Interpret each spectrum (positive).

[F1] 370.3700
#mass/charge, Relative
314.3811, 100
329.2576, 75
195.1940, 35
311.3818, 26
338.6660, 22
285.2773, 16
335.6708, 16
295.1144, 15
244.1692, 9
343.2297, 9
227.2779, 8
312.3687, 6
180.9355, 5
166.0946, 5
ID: Ion formula probably C23H48NO2+. This scan alone may not settle the call. Some main peaks are unassigned, so the spectrum may be mixed. Observed at 39.4 min.

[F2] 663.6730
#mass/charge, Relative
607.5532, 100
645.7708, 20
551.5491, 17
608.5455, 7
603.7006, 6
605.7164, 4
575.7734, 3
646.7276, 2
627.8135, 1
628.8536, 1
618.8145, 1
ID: Likely inorganic or metal-containing ion. Estimated probability 0.65. Observed at 39.5 min.

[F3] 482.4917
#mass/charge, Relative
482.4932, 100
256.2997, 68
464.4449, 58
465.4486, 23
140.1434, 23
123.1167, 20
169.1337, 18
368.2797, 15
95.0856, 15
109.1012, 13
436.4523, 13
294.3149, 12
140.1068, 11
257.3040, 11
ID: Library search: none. Formula: undetermined. Mass differences fit C2H6O to 436.4523. Low-mass fragments fit 140.1434 C9H18N+, 123.1167 C9H15+, 109.1012 C8H13+, 95.0856 C7H11+. Observed at 39.6 min.

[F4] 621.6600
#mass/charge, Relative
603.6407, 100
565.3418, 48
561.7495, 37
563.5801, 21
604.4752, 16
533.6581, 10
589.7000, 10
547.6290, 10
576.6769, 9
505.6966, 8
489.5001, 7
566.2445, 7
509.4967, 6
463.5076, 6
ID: Likely inorganic or metal-containing ion. Estimated probability 0.65. Observed at 39.6 min.

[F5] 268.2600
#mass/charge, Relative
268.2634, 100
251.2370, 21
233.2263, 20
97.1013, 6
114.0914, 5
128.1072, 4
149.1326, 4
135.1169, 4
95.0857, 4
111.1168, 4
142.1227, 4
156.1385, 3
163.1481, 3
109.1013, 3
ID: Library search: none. Formula: undetermined. Observed at 39.6 min.

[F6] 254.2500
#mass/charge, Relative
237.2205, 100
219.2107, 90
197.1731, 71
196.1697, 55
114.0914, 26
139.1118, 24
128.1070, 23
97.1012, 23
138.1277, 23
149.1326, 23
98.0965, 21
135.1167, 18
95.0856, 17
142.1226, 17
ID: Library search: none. Formula: undetermined. Observed at 39.8 min.

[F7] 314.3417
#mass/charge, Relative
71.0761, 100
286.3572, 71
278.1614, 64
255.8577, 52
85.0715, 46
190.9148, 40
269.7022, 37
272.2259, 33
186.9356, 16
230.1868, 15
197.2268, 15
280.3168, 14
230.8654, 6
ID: Ion formula probably C20H44NO+. This scan alone may not settle the call. Some main peaks are unassigned, so the spectrum may be mixed. Observed at 40.1 min.

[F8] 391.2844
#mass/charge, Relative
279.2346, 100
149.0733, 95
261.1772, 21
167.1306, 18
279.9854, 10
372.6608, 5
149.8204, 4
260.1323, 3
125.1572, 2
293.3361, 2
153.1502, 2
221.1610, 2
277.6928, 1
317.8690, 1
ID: Ion formula C24H39O4+; adduct and structure open. This scan alone may not settle the call. Some main peaks are unassigned, so the spectrum may be mixed. Observed at 40.1 min.

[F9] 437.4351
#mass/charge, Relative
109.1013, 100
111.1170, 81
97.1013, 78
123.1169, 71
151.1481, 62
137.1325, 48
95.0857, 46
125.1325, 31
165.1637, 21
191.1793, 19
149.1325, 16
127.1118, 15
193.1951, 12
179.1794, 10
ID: Likely formula C29H56O2 ([M+H]+, ion C29H57O2+). Estimated probability 0.86. Observed at 40.1 min.
Annotated peaks: m/z 193.1951 C14H25+; m/z 191.1793 C14H23+; m/z 179.1794 C13H23+; m/z 165.1637 C12H21+; m/z 151.1481 C11H19+; m/z 149.1325 C11H17+; m/z 137.1325 C10H17+; m/z 127.1118 C8H15O+; m/z 125.1325 C9H17+; m/z 123.1169 C9H15+; m/z 111.1170 C8H15+; m/z 109.1013 C8H13+; m/z 97.1013 C7H13+; m/z 95.0857 C7H11+

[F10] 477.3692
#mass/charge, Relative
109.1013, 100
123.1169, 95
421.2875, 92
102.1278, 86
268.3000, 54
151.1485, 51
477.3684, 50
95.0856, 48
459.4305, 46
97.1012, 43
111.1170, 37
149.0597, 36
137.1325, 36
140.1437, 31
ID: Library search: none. Formula: undetermined. Low-mass fragments fit 151.1485 C11H19+, 140.1437 C9H18N+, 137.1325 C10H17+, 123.1169 C9H15+, 111.1170 C8H15+, 109.1013 C8H13+, 102.1278 C6H16N+, 97.1012 C7H13+, 95.0856 C7H11+. Observed at 40.1 min.

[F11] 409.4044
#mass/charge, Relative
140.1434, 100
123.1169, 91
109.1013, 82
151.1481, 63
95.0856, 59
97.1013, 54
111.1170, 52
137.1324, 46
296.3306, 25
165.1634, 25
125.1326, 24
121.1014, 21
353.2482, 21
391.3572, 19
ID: Likely formula C27H52O2 ([M+H]+, ion C27H53O2+). Estimated probability 0.91. Observed at 40.4 min.
Annotated peaks: m/z 165.1634 C12H21+; m/z 151.1481 C11H19+; m/z 137.1324 C10H17+; m/z 125.1326 C9H17+; m/z 123.1169 C9H15+; m/z 121.1014 C9H13+; m/z 111.1170 C8H15+; m/z 109.1013 C8H13+; m/z 97.1013 C7H13+; m/z 95.0856 C7H11+

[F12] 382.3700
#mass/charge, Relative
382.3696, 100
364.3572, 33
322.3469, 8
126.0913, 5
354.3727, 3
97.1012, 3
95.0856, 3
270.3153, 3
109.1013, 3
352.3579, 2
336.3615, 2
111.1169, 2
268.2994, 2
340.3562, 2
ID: Ion formula probably C24H48NO2+. Estimated probability 0.76. Observed at 40.4 min.
Annotated peaks: m/z 382.3696 C24H48NO2+ precursor; m/z 364.3572 C24H46NO+ (H2O lost); m/z 354.3727 C23H48NO+ (CO lost); m/z 352.3579 C23H46NO+ (CH2O lost); m/z 340.3562 C22H46NO+ (C2H2O lost); m/z 336.3615 C23H46N+ (CH2O2 lost); m/z 322.3469 C22H44N+ (C2H4O2 lost); m/z 270.3153 C18H40N+ (C6H8O2 lost); m/z 268.2994 C18H38N+ (C6H10O2 lost); m/z 126.0913 C7H12NO+; m/z 111.1169 C8H15+; m/z 109.1013 C8H13+; m/z 97.1012 C7H13+; m/z 95.0856 C7H11+

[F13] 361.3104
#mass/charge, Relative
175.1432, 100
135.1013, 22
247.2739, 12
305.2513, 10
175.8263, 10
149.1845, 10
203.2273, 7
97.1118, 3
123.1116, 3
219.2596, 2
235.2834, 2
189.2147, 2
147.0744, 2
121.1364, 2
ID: Ion formula probably C24H41O2+. This scan alone may not settle the call. Some main peaks are unassigned, so the spectrum may be mixed. Observed at 40.5 min.

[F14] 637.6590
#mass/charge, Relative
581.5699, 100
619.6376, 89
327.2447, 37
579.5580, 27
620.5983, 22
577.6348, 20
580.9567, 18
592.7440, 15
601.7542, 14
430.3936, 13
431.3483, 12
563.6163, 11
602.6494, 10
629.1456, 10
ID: Likely inorganic or metal-containing ion. Estimated probability 0.65. Observed at 40.6 min.

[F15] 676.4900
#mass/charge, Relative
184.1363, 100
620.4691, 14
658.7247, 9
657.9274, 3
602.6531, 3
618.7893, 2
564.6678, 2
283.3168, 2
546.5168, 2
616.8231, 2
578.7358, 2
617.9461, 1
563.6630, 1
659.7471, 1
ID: Ion formula C36H71NO8P+; adduct and structure open. This scan alone may not settle the call. Observed at 41.0 min.

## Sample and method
Source: Homo sapiens
Acquired on: LTQ Orbitrap Velos
Study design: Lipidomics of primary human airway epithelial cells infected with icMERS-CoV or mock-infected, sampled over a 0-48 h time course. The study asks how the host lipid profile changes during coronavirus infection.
Treatment: icMERS-CoV infection
Material: primary human airway epithelial cells
Method: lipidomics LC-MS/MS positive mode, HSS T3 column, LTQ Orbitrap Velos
Time: 12 h
Project: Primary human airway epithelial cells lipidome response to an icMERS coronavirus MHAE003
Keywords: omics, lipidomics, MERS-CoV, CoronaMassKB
